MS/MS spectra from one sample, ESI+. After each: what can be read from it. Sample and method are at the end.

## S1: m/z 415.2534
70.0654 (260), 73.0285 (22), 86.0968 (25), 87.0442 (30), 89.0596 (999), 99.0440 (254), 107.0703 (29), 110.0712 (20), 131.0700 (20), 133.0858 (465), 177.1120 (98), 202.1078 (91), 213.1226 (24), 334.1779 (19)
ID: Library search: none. No formula scored well. Fragments with one fitting formula: 133.0858 C6H13O3+, 99.0440 C5H7O2+, 89.0596 C4H9O2+, 70.0654 C4H8N+. Possible markers: 133.0858 (polyethylene glycol unit), 89.0596 (polyethylene glycol unit), 70.0654 (proline immonium). tR 2.6 min.

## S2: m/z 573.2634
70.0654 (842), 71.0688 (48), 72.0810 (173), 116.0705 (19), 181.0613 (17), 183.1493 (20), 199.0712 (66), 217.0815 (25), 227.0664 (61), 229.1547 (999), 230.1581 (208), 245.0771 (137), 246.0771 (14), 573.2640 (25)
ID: Ion C25H38N6NaO8+, likely [M+Na]+ of C25H38N6O8; structure open. This scan alone may not settle the call. tR 2.7 min.
Assigned peaks: m/z 70.0654 C4H8N+ | m/z 72.0810 C4H10N+ | m/z 199.0712 C8H11N2O4+ | m/z 227.0664 C9H11N2O5+ | m/z 229.1547 C11H21N2O3+ | m/z 573.2640 C25H38N6NaO8+ (precursor)

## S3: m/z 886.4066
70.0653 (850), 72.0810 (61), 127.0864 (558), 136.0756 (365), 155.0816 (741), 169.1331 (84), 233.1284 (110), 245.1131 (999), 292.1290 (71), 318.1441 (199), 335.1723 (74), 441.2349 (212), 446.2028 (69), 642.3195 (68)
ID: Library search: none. No formula scored well. Fragments with one fitting formula: 169.1331 C9H17N2O+, 155.0816 C7H11N2O2+, 136.0756 C8H10NO+, 127.0864 C6H11N2O+, 72.0810 C4H10N+, 70.0653 C4H8N+. Possible markers: 136.0756 (tyrosine immonium), 70.0653 (proline immonium). tR 2.5 min.

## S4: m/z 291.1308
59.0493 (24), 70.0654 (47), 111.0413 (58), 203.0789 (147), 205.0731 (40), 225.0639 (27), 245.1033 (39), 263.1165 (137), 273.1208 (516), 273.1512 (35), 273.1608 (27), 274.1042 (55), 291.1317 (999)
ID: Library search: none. Candidate ion formulas, none certain: C13H20N2NaO4+ (72% of fragment height). If right, neutral C13H20N2O4, [M+Na]+. Assuming C13H20N2NaO4+: assigned ions: 274.1042 C13H17NNaO4+, 273.1208 C13H18N2NaO3+, 203.0789 C9H12N2NaO2+, 111.0413 C4H8NaO2+, 70.0654 C4H8N+, 59.0493 C3H7O+. Losses from the precursor: NH3 to 274.1042, H2O to 273.1208. tR 2.8 min.

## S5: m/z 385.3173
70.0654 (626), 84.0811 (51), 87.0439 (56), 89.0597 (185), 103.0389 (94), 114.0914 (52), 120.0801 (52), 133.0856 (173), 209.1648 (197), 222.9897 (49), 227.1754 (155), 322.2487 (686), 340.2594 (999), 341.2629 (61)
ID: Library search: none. No formula scored well. Losses from the precursor: C2H7N to 340.2594. Fragments with one fitting formula: 133.0856 C6H13O3+, 114.0914 C6H12NO+, 103.0389 C4H7O3+, 89.0597 C4H9O2+, 87.0439 C4H7O2+, 84.0811 C5H10N+, 70.0654 C4H8N+. Possible markers: 133.0856 (polyethylene glycol unit), 89.0597 (polyethylene glycol unit), 70.0654 (proline immonium). tR 2.5 min.

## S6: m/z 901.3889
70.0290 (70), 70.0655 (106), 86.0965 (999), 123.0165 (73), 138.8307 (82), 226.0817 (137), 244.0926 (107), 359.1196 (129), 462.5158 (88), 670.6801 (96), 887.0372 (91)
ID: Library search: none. No formula scored well. Fragments with one fitting formula: 86.0965 C5H12N+, 70.0655 C4H8N+, 70.0290 C3H4NO+. Possible markers: 86.0965 (leucine or isoleucine immonium). tR 2.5 min.

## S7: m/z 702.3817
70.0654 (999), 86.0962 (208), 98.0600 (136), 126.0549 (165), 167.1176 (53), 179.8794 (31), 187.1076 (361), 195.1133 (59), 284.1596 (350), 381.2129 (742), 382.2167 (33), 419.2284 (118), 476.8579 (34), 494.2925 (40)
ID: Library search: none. No formula scored well. Fragments with one fitting formula: 167.1176 C9H15N2O+, 126.0549 C6H8NO2+, 98.0600 C5H8NO+, 86.0962 C5H12N+, 70.0654 C4H8N+. Possible markers: 86.0962 (leucine or isoleucine immonium), 70.0654 (proline immonium). tR 3.0 min.

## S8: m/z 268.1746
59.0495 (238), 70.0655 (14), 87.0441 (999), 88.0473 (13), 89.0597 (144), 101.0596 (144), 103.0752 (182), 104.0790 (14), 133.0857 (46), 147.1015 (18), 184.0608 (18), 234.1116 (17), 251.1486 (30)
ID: Ion C11H26NO6+, likely [M+NH4]+ of C11H22O6; structure open. tR 2.5 min.
Assigned peaks: m/z 59.0495 C3H7O+ | m/z 87.0441 C4H7O2+ | m/z 89.0597 C4H9O2+ | m/z 101.0596 C5H9O2+ | m/z 103.0752 C5H11O2+ | m/z 133.0857 C6H13O3+

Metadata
Organism or sample type: Homo sapiens
Instrument: Q Exactive
Study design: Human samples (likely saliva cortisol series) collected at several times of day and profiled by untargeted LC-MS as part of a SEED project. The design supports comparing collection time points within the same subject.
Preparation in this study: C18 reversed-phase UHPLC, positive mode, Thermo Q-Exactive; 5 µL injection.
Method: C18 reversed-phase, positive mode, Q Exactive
Time: 10:00
Title: SEED - - part 1 Jan 2018
